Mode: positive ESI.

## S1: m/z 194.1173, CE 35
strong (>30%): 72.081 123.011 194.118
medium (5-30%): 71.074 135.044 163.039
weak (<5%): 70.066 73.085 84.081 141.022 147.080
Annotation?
Low-mass fragments fit 72.081 C4H10N+. The spectrum may be mixed. tR 16.8 min.

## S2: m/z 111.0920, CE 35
strong (>30%): 70.066 [C4H8N+ (C2H3N lost)]
medium (5-30%): 111.092 [C6H11N2+ precursor]
weak (<5%): 68.050 95.061 [C5H7N2+ (CH4 lost)]
Annotation?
Ion formula probably C6H11N2+. (p = 0.66). tR 16.7 min.

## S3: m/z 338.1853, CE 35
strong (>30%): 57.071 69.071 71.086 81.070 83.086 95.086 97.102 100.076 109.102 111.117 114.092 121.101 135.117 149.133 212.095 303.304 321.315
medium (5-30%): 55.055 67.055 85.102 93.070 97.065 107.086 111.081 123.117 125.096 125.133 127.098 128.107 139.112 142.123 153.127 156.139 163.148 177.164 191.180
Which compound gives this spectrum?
Low-mass fragments fit 163.148 C12H19+, 156.139 C9H18NO+, 153.127 C10H17O+, 149.133 C11H17+, 142.123 C8H16NO+, 139.112 C9H15O+, 135.117 C10H15+, 128.107 C7H14NO+, 127.098 C5H11N4+, 125.133 C9H17+, 125.096 C8H13O+, 123.117 C9H15+, 121.101 C9H13+, 114.092 C6H12NO+, 111.117 C8H15+, 111.081 C7H11O+, 109.102 C8H13+, 107.086 C8H11+, 100.076 C5H10NO+, 97.102 C7H13+, 97.065 C6H9O+, 95.086 C7H11+, 93.070 C7H9+, 85.102 C6H13+, 83.086 C6H11+, 81.070 C6H9+, 71.086 C5H11+, 69.071 C5H9+. Formula candidates: C20H24N3O2+ 0.09. The spectrum may be mixed. tR 16.7 min.

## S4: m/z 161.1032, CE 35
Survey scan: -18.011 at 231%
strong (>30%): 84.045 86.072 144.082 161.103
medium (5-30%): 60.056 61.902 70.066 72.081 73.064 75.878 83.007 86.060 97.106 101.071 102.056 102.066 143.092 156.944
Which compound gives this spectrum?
Neutral losses: H2O to 143.092, C2H5NO2 to 86.072. Low-mass fragments fit 102.066 C3H8N3O+, 102.056 C4H8NO2+, 101.071 C4H9N2O+, 86.072 C3H8N3+, 86.060 C4H8NO+, 84.045 C4H6NO+. tR 16.5 min.

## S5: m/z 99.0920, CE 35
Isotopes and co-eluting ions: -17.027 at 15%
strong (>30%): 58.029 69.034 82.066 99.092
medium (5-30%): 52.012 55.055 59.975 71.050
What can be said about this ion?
Neutral losses: NH3 to 82.066. Low-mass fragments fit 82.066 C5H8N+. tR 16.8 min.

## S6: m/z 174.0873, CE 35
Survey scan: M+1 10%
strong (>30%): 60.056 70.066 [C4H8N+] 116.071 [C5H10NO2+ (CH2N2O lost)] 130.098 [C5H12N3O+ (CO2 lost)]
medium (5-30%): 112.087 [C5H10N3+ (CH2O3 lost)] 114.055 [C5H8NO2+ (CH4N2O lost)] 157.108 158.092
weak (<5%): 72.081 [C4H10N+] 114.103 115.087 174.087 [C6H12N3O3+ precursor]
What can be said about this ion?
Ion formula probably C6H12N3O3+. (p = 0.51). tR 16.6 min.
Structure candidates for C6H11N3O3 [M+H]+, most likely first: 2-oxoarginine, N=C(N)NCCCC(=O)C(=O)O: 30% | none of these: 70%

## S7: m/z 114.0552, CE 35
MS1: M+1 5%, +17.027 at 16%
strong (>30%): 68.050 [C4H6N+ (CH2O2 lost)] 114.055 [C5H8NO2+ precursor]
medium (5-30%): 70.066 [C4H8N+ (CO2 lost)] 71.069 96.081
weak (<5%): 60.056 69.070 79.055
Best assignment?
Ion C5H8NO2+, likely [M+H]+ of C5H7NO2; structure open. (p = 0.84). tR 16.6 min.
Structure candidates, most likely first: 1-Pyrroline-5-carboxylic acid, O=C(O)C1CCC=N1 as [M+H]+: 25% | 4-hydroxyproline, O=C(O)C1CC(O)CN1 as [M+H-H2O]+: 10% | Propargylglycine, C#CCC(N)C(=O)O as [M+H]+: 6% | none of these: 59%

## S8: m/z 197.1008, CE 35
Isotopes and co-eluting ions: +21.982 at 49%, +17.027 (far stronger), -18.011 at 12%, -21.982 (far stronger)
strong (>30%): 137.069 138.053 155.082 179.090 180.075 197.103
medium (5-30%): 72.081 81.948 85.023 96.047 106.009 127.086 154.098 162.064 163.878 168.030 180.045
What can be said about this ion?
Neutral losses: NH3 to 180.075, H2O to 179.090, H2O + NH3 to 162.064. Low-mass fragments fit 127.086 C6H11N2O+, 72.081 C4H10N+. tR 17.0 min.

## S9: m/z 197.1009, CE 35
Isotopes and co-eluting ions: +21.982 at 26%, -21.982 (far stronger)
strong (>30%): 137.069 [C5H10N2NaO+ (CH4N2O lost)] 138.052 [C5H9NNaO2+ (CH5N3 lost)] 179.090 [C6H12N4NaO+ (H2O lost)] 180.074 [C6H11N3NaO2+ (NH3 lost)]
medium (5-30%): 52.933 59.953 69.970 72.082 [C4H10N+] 72.943 72.998 76.061 125.007 159.951 162.064 197.101 [C6H14N4NaO2+ precursor]
What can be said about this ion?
[M+Na]+ of C6H14N4O2, probably Arginine, NC(N)=NCCCC(N)C(=O)O. (p = 0.75). tR 16.3 min.
Structure candidates for C6H14N4O2 [M+Na]+, most likely first: Arginine, NC(N)=NCCCC(N)C(=O)O: 75% | none of these: 25%

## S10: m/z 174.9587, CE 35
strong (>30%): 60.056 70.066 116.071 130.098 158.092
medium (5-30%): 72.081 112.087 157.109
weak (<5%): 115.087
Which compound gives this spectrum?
Not annotated. The spectrum may be mixed. tR 16.6 min.

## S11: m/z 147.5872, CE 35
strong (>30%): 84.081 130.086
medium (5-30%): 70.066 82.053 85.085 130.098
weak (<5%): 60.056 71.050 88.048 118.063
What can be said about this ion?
Unknown. The spectrum may be mixed. tR 16.4 min.

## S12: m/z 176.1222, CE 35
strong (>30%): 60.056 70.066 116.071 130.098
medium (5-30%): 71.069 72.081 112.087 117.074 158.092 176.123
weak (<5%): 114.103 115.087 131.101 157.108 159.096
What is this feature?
Tentatively Arginine, NC(N)=NCCCC(N)C(=O)O (C6H14N4O2, [M+H]+). The selected precursor is its M+1 isotope peak. (p = 0.65). tR 16.5 min.

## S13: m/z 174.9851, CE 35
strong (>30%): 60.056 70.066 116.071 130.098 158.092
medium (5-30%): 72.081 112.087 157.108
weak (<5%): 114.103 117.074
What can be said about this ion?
Unassigned. The spectrum may be mixed. tR 16.5 min.

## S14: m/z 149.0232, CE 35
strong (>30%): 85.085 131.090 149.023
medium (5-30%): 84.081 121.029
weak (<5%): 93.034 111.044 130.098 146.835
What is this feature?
Neutral losses: CO to 121.029. Low-mass fragments fit 93.034 C6H5O+. tR 16.3 min.

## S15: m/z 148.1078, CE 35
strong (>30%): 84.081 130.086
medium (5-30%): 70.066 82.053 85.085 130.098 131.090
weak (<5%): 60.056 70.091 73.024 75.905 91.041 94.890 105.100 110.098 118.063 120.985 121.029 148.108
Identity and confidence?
Ion C5H14N3O2+, likely [M+H]+ of C5H13N3O2; structure open. The spectrum may be mixed. tR 16.4 min.

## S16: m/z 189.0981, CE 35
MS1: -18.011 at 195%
strong (>30%): 127.098 [C5H11N4+ (CH2O3 lost)]
medium (5-30%): 70.066 [C4H8N+] 85.077 [C4H9N2+] 98.061 [C5H8NO+ (CH5N3O2 lost)] 110.071 [C5H8N3+ (CH5NO3 lost)] 116.071 [C5H10NO2+ (CH3N3O lost)] 128.101
weak (<5%): 60.014 60.056 84.081 86.996 92.973 113.141 128.096 151.155
Identity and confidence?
Ion C6H13N4O3+, likely [M+H]+ of C6H12N4O3; structure open. (p = 0.71). tR 16.5 min.
Structure candidates for C6H12N4O3 [M+H]+, most likely first: 3-hydroxy-enduracididine, N=C1NCC(C(O)C(N)C(=O)O)N1: 12% | none of these: 88%

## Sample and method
Organism: Bacteroides fragilis
Mass spectrometer: Thermo Q-Exactive HF
Preparation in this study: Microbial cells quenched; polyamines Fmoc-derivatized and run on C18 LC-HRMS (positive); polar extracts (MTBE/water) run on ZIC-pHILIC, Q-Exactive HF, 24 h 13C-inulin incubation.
Strain: ATCC 25285
Method: HILIC-HRMS
Treatment: 13C-labelled inulin tracer
Material: microbial cells
Time: 24 h
Title: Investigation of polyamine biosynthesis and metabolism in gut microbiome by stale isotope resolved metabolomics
